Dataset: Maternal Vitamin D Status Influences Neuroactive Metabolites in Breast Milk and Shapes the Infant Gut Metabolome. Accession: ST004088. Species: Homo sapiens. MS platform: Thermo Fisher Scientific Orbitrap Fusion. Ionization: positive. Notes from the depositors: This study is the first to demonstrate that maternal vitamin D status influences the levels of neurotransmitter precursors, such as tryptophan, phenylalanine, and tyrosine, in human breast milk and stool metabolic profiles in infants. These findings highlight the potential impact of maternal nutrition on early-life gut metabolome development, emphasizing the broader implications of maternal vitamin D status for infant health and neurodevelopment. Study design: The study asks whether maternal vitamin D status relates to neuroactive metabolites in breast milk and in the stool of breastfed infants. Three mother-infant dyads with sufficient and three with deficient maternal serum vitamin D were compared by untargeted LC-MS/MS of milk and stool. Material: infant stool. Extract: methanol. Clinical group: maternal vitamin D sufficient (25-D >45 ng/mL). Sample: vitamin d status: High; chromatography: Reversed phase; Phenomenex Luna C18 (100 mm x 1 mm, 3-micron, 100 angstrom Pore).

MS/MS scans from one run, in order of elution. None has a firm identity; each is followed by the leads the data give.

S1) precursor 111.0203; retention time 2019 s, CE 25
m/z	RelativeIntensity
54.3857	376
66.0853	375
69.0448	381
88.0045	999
Tentative composition C2H8O3P+. A better scan would help confirm this. Much of the strong signal is not assigned to this ion.

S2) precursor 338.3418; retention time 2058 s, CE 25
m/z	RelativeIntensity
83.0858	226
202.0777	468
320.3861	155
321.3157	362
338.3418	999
Ion formula C22H44NO+; adduct and structure open.

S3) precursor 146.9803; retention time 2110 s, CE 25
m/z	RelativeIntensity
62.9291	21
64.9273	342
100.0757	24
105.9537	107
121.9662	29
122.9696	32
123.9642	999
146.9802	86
Reads as inorganic or metal-containing ion. (p = 0.80)

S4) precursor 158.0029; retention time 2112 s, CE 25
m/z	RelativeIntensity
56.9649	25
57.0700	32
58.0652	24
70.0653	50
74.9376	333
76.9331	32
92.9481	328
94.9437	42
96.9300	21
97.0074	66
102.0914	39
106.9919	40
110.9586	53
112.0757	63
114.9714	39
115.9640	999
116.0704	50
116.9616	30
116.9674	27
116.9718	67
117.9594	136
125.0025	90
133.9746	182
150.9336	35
Reads as inorganic or metal-containing ion. (p = 0.80) The spectrum may be mixed.

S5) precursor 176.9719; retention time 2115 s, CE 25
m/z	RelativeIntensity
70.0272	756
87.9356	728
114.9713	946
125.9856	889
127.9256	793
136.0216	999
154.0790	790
Reads as inorganic or metal-containing ion. A better scan would help confirm this. (p = 0.78)

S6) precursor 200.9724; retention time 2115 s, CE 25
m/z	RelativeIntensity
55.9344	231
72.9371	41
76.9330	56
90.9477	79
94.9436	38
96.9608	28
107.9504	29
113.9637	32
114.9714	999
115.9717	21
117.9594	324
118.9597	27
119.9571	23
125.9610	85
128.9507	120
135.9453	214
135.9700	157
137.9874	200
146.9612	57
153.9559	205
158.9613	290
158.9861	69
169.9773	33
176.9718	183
Reads as inorganic or metal-containing ion. (p = 0.80)

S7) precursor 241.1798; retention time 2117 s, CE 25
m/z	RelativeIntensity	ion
55.0543	280	C4H7+
58.0455	192
62.8869	195
71.0857	265	C5H11+
83.0494	221	C5H7O+
93.8698	192
101.0596	999	C5H9O2+
111.0440	626	C6H7O2+
125.8822	196
129.0547	464	C6H9O3+
147.0655	193
150.9342	192
150.9650	211
159.9691	286
165.9694	216
202.0777	586
Tentative composition C14H25O3+. A better scan would help confirm this. (p = 0.88).
Structure candidates for C14H26O4 [M+H-H2O]+, most likely first: Tetradecanedioic acid, O=C(O)CCCCCCCCCCCCC(=O)O (0.15); not listed (0.85)

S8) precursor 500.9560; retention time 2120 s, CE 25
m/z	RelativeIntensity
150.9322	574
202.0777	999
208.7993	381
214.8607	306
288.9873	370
Reads as inorganic or metal-containing ion. (p = 0.65)

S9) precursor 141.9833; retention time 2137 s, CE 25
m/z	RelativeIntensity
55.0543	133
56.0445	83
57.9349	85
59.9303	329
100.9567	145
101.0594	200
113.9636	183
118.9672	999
Formula: undetermined. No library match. The spectrum may be mixed.

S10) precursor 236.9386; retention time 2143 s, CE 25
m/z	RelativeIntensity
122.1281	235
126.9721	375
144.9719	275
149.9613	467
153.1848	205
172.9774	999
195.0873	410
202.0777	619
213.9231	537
Reads as inorganic or metal-containing ion. (p = 0.80)

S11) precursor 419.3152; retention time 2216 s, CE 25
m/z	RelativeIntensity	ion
71.0855	549	C5H11+
80.9722	72
85.1012	482	C6H13+
117.0920	72
127.1481	79	C9H19+
149.0232	999	C8H5O3+
150.0263	117
150.9160	73
150.9280	83
150.9344	122
150.9653	82
202.0777	212
282.0540	81
[M+H]+ of C26H42O4; probably Diisononyl phthalate, CC(C)CCCCCCOC(=O)c1ccccc1C(=O)OCCCCCCC(C)C or a near isomer. Class: Benzene and substituted derivatives. (p = 0.81).
Structure candidates for C26H42O4 [M+H]+, most likely first: Diisononyl phthalate, CC(C)CCCCCCOC(=O)c1ccccc1C(=O)OCCCCCCC(C)C (0.20); Bis(3,5,5-trimethylhexyl) phthalate, CC(CCOC(=O)c1ccccc1C(=O)OCCC(C)CC(C)(C)C)CC(C)(C)C (0.09); bis(2,4-dimethylheptyl) benzene-1,2-dicarboxylate, CCCC(C)CC(C)COC(=O)c1ccccc1C(=O)OCC(C)CC(C)CCC (0.05); Dinonyl phthalate, CCCCCCCCCOC(=O)c1ccccc1C(=O)OCCCCCCCCC (0.04); not listed (0.62)

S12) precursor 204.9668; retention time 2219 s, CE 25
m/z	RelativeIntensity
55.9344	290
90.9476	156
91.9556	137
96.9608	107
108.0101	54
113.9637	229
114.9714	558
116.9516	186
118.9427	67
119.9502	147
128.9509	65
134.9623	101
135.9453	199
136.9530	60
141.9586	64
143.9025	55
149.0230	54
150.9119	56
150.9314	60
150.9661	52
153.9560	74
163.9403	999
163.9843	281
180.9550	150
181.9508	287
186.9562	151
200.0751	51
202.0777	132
Reads as inorganic or metal-containing ion. (p = 0.80)

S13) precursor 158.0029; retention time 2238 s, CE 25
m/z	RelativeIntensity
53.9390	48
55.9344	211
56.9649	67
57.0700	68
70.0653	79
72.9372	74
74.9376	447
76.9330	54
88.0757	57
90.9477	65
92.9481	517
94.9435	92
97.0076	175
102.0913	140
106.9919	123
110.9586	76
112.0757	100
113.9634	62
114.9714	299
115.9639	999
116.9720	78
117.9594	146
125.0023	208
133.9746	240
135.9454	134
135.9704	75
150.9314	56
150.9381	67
Reads as inorganic or metal-containing ion. (p = 0.80) The spectrum may be mixed.

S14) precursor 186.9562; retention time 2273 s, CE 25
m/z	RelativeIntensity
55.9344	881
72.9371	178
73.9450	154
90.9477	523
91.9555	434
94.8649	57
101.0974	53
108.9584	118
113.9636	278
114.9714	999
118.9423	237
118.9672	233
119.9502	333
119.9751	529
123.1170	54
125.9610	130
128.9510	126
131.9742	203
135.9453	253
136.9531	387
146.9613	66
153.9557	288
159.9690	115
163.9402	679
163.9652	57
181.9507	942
Reads as inorganic or metal-containing ion. (p = 0.80)

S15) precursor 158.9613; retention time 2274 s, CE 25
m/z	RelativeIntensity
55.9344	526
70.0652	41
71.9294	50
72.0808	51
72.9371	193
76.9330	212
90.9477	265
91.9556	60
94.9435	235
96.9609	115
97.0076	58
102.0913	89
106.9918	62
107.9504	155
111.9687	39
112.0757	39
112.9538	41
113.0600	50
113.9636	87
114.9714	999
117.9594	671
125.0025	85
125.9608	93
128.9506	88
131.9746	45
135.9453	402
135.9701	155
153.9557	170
Reads as inorganic or metal-containing ion. (p = 0.80)

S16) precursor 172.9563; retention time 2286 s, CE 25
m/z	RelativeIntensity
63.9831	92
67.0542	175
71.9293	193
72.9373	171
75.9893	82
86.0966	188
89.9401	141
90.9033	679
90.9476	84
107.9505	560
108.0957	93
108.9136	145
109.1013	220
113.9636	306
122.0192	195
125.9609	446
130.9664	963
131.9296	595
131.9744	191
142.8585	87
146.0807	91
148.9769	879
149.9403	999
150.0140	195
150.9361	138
Reads as inorganic or metal-containing ion. (p = 0.80)

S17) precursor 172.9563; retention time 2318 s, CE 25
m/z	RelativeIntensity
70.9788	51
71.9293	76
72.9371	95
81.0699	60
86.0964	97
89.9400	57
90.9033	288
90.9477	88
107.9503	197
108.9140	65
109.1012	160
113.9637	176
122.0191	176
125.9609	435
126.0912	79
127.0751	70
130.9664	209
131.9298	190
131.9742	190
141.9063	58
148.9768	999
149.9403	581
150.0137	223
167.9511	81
Reads as inorganic or metal-containing ion. (p = 0.80)
